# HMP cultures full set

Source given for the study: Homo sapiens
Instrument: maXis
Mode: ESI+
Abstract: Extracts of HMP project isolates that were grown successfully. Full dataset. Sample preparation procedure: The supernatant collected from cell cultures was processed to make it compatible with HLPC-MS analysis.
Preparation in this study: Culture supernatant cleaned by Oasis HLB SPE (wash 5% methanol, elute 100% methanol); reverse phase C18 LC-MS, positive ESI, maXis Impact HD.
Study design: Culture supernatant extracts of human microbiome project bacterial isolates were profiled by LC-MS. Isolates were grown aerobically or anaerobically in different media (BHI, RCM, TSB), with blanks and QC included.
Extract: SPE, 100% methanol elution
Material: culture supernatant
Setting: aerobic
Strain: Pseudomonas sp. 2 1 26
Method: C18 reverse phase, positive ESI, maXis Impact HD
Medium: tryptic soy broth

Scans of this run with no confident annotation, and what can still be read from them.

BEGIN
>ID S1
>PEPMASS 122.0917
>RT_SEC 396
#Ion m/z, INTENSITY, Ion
100.9430, 490, 
103.0503, 1237, 
105.0646, 9999, C3H9N2O2+ loss of NH3
107.0070, 1495, 
122.0926, 2165, precursor
END
C3H12N3O2+; most likely C3H11N3O2 as [M+H]+. No structure assigned.

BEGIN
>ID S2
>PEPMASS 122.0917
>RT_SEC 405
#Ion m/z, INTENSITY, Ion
99.9939, 887, 
105.0645, 9999, C3H9N2O2+ loss of NH3
122.0920, 1626, precursor
END
C3H12N3O2+; most likely C3H11N3O2 as [M+H]+. No structure assigned. This scan alone may not settle the call.

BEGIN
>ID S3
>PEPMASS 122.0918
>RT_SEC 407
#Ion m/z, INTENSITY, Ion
79.0463, 1277, 
89.0100, 951, 
95.0456, 842, 
105.0652, 9999, C3H9N2O2+ loss of NH3
106.0681, 1277, 
114.9750, 598, 
116.9719, 788, 
122.0914, 2988, precursor
END
C3H12N3O2+; most likely C3H11N3O2 as [M+H]+. No structure assigned. This scan alone may not settle the call.
